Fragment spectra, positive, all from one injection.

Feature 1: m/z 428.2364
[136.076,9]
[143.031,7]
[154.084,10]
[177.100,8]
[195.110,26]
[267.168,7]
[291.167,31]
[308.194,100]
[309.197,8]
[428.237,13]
By mass alone: 136.076 C8H10NO+. No confident formula. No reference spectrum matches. Retention 3.1 min.

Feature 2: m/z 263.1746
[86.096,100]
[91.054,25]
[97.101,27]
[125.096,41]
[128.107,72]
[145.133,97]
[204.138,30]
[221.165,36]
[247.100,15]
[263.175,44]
[M+H]+ of C15H22N2O2; best candidate, uncertain: N1-acetyl-N7-phenylacetyl cadaverine, CC(=O)NCCCCCNC(=O)Cc1ccccc1. Class: Benzene and substituted derivatives. Confidence 0.66. Retention 3.1 min.
Structure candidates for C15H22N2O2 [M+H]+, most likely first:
0.66 N1-acetyl-N7-phenylacetyl cadaverine, CC(=O)NCCCCCNC(=O)Cc1ccccc1
0.34 none of these
Fragment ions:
263.175: precursor
221.165: C13H21N2O+
204.138: C13H18NO+
145.133: C7H17N2O+
128.107: C7H14NO+
125.096: C8H13O+
97.101: C7H13+
91.054: C7H7+
86.096: C5H12N+

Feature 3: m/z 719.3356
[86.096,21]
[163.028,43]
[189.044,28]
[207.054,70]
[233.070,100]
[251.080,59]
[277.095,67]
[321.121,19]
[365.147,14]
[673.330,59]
Losses from the precursor: CH2O2 to 673.330. By mass alone: 86.096 C5H12N+. Possible markers: 86.096 (leucine or isoleucine immonium). No confident formula. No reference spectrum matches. Retention 3.1 min.

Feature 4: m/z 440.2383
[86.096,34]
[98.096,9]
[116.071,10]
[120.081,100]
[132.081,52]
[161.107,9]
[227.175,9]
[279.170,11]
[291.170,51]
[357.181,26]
Best ion formula, uncertain: C21H34N3O7+. Confidence 0.53. Retention 3.1 min.
Fragment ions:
357.181: C20H25N2O4+
291.170: C16H23N2O3+
279.170: C15H23N2O3+
227.175: C12H23N2O2+
161.107: C10H13N2+
132.081: C9H10N+
120.081: C8H10N+
116.071: C5H10NO2+
98.096: C6H12N+
86.096: C5H12N+

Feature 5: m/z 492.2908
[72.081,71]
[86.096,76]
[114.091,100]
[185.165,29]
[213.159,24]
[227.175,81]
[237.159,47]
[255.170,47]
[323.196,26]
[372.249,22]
C22H42N3O9+; most likely C22H41N3O9 as [M+H]+. No structure assigned. Confidence 0.76. Retention 3.1 min.
Fragment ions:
372.249: C18H34N3O5+
255.170: C13H23N2O3+
237.159: C13H21N2O2+
227.175: C12H23N2O2+
213.159: C11H21N2O2+
185.165: C10H21N2O+
114.091: C6H12NO+
86.096: C5H12N+
72.081: C4H10N+

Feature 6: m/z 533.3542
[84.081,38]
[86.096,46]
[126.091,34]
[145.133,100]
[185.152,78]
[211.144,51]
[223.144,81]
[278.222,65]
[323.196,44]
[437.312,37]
By mass alone: 145.133 C7H17N2O+, 126.091 C7H12NO+, 86.096 C5H12N+, 84.081 C5H10N+. Possible markers: 86.096 (leucine or isoleucine immonium), 84.081 (lysine or pipecolate immonium). Candidate ion formulas, none certain: C25H49N4O8+ 0.14. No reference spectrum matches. Retention 3.3 min.

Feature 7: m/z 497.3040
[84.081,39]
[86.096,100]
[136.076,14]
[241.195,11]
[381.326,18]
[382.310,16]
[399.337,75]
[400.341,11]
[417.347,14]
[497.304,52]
Losses from the precursor: SO3 to 417.347. Candidate ion formulas, none certain: C26H45N2O5S+ 0.89. If C26H45N2O5S+: main product ions: 417.347 C26H45N2O2+, 399.337 C26H43N2O+, 241.195 C18H25+, 136.076 C8H10NO+, 86.096 C5H12N+, 84.081 C5H10N+. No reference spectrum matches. Retention 3.3 min.

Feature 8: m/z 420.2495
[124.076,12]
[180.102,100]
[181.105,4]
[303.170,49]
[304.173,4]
Composition C22H34N3O5+; not identified further. This scan alone may not settle the call. Confidence 0.92. Retention 3.4 min.
Fragment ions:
303.170: C17H23N2O3+
180.102: C10H14NO2+
124.076: C7H10NO+

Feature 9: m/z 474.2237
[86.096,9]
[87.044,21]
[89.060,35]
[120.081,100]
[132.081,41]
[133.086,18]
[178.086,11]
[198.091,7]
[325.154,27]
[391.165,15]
By mass alone: 132.081 C9H10N+, 120.081 C8H10N+, 89.060 C4H9O2+, 87.044 C4H7O2+, 86.096 C5H12N+. Possible markers: 120.081 (phenylalanine immonium), 89.060 (polyethylene glycol unit). Candidate ion formulas, none certain: C24H32N3O7+ 0.11. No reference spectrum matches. Retention 3.4 min.

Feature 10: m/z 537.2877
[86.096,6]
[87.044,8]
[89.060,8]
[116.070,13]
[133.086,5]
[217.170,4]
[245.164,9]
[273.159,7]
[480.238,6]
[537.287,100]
By mass alone: 116.070 C5H10NO2+, 89.060 C4H9O2+, 87.044 C4H7O2+, 86.096 C5H12N+. Possible markers: 89.060 (polyethylene glycol unit), 86.096 (leucine or isoleucine immonium). No confident formula. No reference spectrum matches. Retention 3.5 min.

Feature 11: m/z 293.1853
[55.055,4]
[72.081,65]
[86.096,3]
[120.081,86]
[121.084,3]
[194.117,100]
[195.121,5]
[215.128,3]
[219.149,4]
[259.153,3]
Likely CCOC(=O)C(Cc1ccccc1)NC(=O)C(N)C(C)C or a close isomer (C16H24N2O3, [M+H]+). Class: Carboxylic acids and derivatives. Confidence 0.74. Retention 3.5 min.
Structure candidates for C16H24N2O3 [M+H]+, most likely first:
0.74 CCOC(=O)C(Cc1ccccc1)NC(=O)C(N)C(C)C
0.26 none of these
Fragment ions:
194.117: C11H16NO2+
120.081: C8H10N+
72.081: C4H10N+

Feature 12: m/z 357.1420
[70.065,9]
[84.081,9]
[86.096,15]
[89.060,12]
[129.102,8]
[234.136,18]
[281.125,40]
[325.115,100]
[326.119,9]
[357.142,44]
C17H22N2NaO5+; most likely C17H22N2O5 as [M+Na]+. No structure assigned. This scan alone may not settle the call. Confidence 0.74. Retention 3.5 min.
Fragment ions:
357.142: precursor
325.115: C16H18N2NaO4+
281.125: C15H18N2NaO2+
234.136: C13H18N2O2+•
129.102: C6H13N2O+
86.096: C5H12N+
84.081: C5H10N+
70.065: C4H8N+

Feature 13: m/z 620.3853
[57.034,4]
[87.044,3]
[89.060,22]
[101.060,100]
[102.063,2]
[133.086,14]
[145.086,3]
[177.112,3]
[M+NH4]+ of C27H54O14; best candidate, uncertain: CCOC(=O)CCOCCOCCOCCOCCOCCOCCOCCOCCOCCOCCOCCO. Confidence 0.52. Retention 3.6 min.
Structure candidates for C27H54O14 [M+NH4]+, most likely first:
0.52 CCOC(=O)CCOCCOCCOCCOCCOCCOCCOCCOCCOCCOCCOCCO
0.03 CCC(=O)OCCOCCOCCOCCOCCOCCOCCOCCOCCOCCOCCOCCO (in silico)
0.45 none of these
Fragment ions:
101.060: C5H9O2+
89.060: C4H9O2+

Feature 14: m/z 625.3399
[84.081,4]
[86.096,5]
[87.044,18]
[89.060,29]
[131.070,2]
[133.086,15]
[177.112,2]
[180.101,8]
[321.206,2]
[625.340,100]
By mass alone: 131.070 C6H11O3+, 89.060 C4H9O2+, 87.044 C4H7O2+, 86.096 C5H12N+, 84.081 C5H10N+. Possible markers: 89.060 (polyethylene glycol unit), 86.096 (leucine or isoleucine immonium), 84.081 (lysine or pipecolate immonium). No confident formula. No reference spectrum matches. Retention 3.6 min.

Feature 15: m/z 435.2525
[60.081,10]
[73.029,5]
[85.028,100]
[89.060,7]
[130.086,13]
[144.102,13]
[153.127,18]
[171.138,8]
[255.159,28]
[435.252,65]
By mass alone: 171.138 C10H19O2+, 153.127 C10H17O+, 144.102 C7H14NO2+, 130.086 C6H12NO2+, 89.060 C4H9O2+, 85.028 C4H5O2+, 60.081 C3H10N+. Possible markers: 85.028 (the acylcarnitine marker). Candidate ion formulas, none certain: C20H39N2O6S+ 0.14. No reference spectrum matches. Retention 3.6 min.

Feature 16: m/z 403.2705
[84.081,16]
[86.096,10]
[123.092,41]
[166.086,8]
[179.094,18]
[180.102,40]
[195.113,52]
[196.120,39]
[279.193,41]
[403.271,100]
Candidate ion formulas, none certain: C22H35N4O3+ 0.62. Top candidate: [M+H]+ of C22H34N4O3. If C22H35N4O3+: peaks explained: 195.113 C10H15N2O2+, 180.102 C10H14NO2+, 166.086 C9H12NO2+, 123.092 C7H11N2+, 86.096 C5H12N+, 84.081 C5H10N+. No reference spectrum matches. Retention 3.7 min.

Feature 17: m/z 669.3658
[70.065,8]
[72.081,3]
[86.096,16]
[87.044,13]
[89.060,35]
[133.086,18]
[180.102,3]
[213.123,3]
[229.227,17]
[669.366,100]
By mass alone: 89.060 C4H9O2+, 87.044 C4H7O2+, 86.096 C5H12N+, 72.081 C4H10N+, 70.065 C4H8N+. Possible markers: 89.060 (polyethylene glycol unit), 86.096 (leucine or isoleucine immonium), 70.065 (proline immonium). No confident formula. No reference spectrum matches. Retention 3.7 min.

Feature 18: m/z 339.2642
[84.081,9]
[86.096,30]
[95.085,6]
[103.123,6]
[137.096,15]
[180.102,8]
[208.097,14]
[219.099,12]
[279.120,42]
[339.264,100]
Best ion formula, uncertain: C19H35N2O3+. Confidence 0.57. Retention 3.8 min.
Fragment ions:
339.264: precursor
180.102: C10H14NO2+
137.096: C9H13O+
103.123: C5H15N2+
95.085: C7H11+
86.096: C5H12N+
84.081: C5H10N+

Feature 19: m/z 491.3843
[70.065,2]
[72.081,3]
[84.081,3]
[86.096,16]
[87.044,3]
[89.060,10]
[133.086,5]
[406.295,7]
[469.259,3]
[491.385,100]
Best ion formula, uncertain: C29H51N2O4+. Confidence 0.61. Retention 3.9 min.
Fragment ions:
491.385: precursor
406.295: C24H40NO4+
87.044: C4H7O2+
86.096: C5H12N+
84.081: C5H10N+
72.081: C4H10N+
70.065: C4H8N+

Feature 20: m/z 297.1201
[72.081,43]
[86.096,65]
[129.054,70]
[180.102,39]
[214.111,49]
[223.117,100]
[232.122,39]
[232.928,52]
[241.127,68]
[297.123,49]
By mass alone: 129.054 C6H9O3+, 86.096 C5H12N+, 72.081 C4H10N+. Possible markers: 86.096 (leucine or isoleucine immonium). No confident formula. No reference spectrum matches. Retention 3.9 min.

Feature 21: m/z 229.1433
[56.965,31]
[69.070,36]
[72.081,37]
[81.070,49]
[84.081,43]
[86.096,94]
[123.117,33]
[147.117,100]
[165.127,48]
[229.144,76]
Losses from the precursor: CH2O2 + H2O to 165.127. By mass alone: 165.127 C11H17O+, 123.117 C9H15+, 86.096 C5H12N+, 84.081 C5H10N+, 81.070 C6H9+, 72.081 C4H10N+, 69.070 C5H9+. Possible markers: 86.096 (leucine or isoleucine immonium), 84.081 (lysine or pipecolate immonium). No confident formula. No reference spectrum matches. Retention 4.0 min.

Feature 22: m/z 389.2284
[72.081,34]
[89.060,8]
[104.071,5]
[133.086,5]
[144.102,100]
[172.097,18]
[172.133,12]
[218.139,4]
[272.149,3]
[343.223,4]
[M+H]+ of C18H32N2O7; best candidate, uncertain: CC(O)C(=O)NC(C(=O)OC(C(=O)NC(C(=O)O)C(C)C)C(C)C)C(C)C. Class: Peptidomimetics. Confidence 0.66. Retention 4.0 min.
Structure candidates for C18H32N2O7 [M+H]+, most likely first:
0.66 CC(O)C(=O)NC(C(=O)OC(C(=O)NC(C(=O)O)C(C)C)C(C)C)C(C)C
0.34 none of these
Fragment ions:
343.223: C17H31N2O5+
172.133: C9H18NO2+
172.097: C8H14NO3+
144.102: C7H14NO2+
104.071: C4H10NO2+
89.060: C4H9O2+
72.081: C4H10N+

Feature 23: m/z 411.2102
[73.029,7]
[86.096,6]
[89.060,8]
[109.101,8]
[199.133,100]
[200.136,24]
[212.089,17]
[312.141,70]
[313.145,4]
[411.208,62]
[M+Na]+ of C18H32N2O7; best candidate, uncertain: CC(O)C(=O)NC(C(=O)OC(C(=O)NC(C(=O)O)C(C)C)C(C)C)C(C)C. This ion alone may not settle the call. Confidence 0.60. Retention 4.0 min.
Fragment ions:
411.208: precursor
312.141: C13H23NNaO6+
212.089: C8H15NNaO4+
199.133: C11H19O3+
109.101: C8H13+
89.060: C4H9O2+
86.096: C5H12N+
73.029: C3H5O2+

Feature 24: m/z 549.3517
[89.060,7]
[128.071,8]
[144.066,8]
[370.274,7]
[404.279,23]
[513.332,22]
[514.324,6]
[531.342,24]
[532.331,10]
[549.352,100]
Best ion formula, uncertain: C30H49N2O7+. Confidence 0.85. Retention 4.1 min.
Fragment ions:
549.352: precursor
531.342: C30H47N2O6+
513.332: C30H45N2O5+
404.279: C24H38NO4+
370.274: C24H36NO2+
144.066: C6H10NO3+
128.071: C6H10NO2+

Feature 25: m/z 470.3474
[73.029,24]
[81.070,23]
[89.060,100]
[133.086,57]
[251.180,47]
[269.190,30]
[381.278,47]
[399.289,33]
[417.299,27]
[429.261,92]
C26H48NO6+; most likely C26H44O6 as [M+NH4]+. No structure assigned. Class: Steroids and steroid derivatives. This scan alone may not settle the call. Confidence 0.86. Retention 4.1 min.
Structure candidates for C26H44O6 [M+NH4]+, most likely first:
0.07 CCC1C(O)C2C(CC(O)C3(C)C2CC(O)C3C(C)CCC(=O)O)C2(C)CCC(O)CC12
0.03 CC(C=CC(C)C1CC(O)C2C1(C)CCC1C3(C)CCC(O)C(O)C3C(O)CC12O)CO
0.90 none of these
Fragment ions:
417.299: C26H41O4+
399.289: C26H39O3+
381.278: C26H37O2+
251.180: C19H23+
81.070: C6H9+
73.029: C3H5O2+

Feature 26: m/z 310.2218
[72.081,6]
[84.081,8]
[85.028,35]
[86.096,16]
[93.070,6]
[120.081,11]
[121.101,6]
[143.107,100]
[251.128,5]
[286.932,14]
Best ion formula, uncertain: C14H32NO6+. Confidence 0.65. Retention 4.1 min.
Structure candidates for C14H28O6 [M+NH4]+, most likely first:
0.10 2-[2-[2-(2-hydroxyethoxy)ethoxy]ethoxy]ethyl hexanoate, CCCCCC(=O)OCCOCCOCCOCCO
0.90 none of these
Fragment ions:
143.107: C8H15O2+
121.101: C9H13+
120.081: C8H10N+
93.070: C7H9+
86.096: C5H12N+
85.028: C4H5O2+
84.081: C5H10N+
72.081: C4H10N+

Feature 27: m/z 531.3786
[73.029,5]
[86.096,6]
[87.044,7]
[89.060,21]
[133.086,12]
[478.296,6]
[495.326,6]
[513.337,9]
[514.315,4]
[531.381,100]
By mass alone: 89.060 C4H9O2+, 87.044 C4H7O2+, 86.096 C5H12N+, 73.029 C3H5O2+. Possible markers: 89.060 (polyethylene glycol unit), 86.096 (leucine or isoleucine immonium). No confident formula. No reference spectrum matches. Retention 4.1 min.

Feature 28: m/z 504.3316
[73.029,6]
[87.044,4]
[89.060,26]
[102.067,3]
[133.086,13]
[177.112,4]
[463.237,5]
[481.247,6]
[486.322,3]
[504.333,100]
Best ion formula, uncertain: C29H46NO6+. This scan alone may not settle the call. Confidence 0.71. Retention 4.2 min.
Fragment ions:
504.333: precursor
486.322: C29H44NO5+
87.044: C4H7O2+
73.029: C3H5O2+

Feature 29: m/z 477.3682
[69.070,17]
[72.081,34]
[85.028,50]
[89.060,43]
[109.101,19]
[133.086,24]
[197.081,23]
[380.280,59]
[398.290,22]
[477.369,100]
Best ion formula, uncertain: C28H49N2O4+. Confidence 0.79. Retention 4.2 min.
Fragment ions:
477.369: precursor
380.280: C22H38NO4+
197.081: C10H13O4+
109.101: C8H13+
85.028: C4H5O2+
72.081: C4H10N+
69.070: C5H9+

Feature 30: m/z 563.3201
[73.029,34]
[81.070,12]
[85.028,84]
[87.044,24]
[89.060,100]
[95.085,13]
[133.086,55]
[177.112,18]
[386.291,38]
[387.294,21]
By mass alone: 95.085 C7H11+, 89.060 C4H9O2+, 87.044 C4H7O2+, 85.028 C4H5O2+, 81.070 C6H9+, 73.029 C3H5O2+. Possible markers: 89.060 (polyethylene glycol unit). No confident formula. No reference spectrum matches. Retention 4.2 min.

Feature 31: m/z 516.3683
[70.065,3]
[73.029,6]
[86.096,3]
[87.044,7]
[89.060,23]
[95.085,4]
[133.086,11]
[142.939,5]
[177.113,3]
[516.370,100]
Best ion formula, uncertain: C31H50NO5+. Confidence 0.61. Retention 4.2 min.
Fragment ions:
516.370: precursor
95.085: C7H11+
87.044: C4H7O2+
86.096: C5H12N+
73.029: C3H5O2+
70.065: C4H8N+

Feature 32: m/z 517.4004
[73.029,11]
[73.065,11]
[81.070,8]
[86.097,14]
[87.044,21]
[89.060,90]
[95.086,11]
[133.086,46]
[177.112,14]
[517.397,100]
By mass alone: 95.086 C7H11+, 89.060 C4H9O2+, 87.044 C4H7O2+, 86.097 C5H12N+, 81.070 C6H9+, 73.065 C4H9O+, 73.029 C3H5O2+. Possible markers: 89.060 (polyethylene glycol unit), 86.097 (leucine or isoleucine immonium). No confident formula. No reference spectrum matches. Retention 4.3 min.

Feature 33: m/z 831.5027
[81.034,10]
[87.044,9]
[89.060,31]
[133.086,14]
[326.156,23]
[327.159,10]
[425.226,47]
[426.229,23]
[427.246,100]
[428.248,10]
Best ion formula, uncertain: C48H72NaO10+. This spectrum alone may not be enough to confirm it. Confidence 0.70. Retention 4.4 min.
Fragment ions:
427.246: C24H36NaO5+
425.226: C33H29+
87.044: C4H7O2+
81.034: C5H5O+

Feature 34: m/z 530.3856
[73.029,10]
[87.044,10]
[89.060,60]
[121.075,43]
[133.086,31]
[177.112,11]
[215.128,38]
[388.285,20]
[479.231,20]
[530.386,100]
Best ion formula, uncertain: C32H52NO5+. This scan alone may not settle the call. Confidence 0.69. Retention 4.4 min.
Fragment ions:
530.386: precursor
388.285: C24H38NO3+
215.128: C11H19O4+
87.044: C4H7O2+
73.029: C3H5O2+

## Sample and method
Organism: Homo sapiens
Acquired on: Q Exactive
Study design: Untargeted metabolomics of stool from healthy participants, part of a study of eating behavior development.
Sample: clinical group: healthy; material: stool; extract: ethanol-water (9:1); method: C18 RP-UHPLC, Q Exactive, positive mode
Dataset: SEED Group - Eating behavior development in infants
Tags: Metabolomics
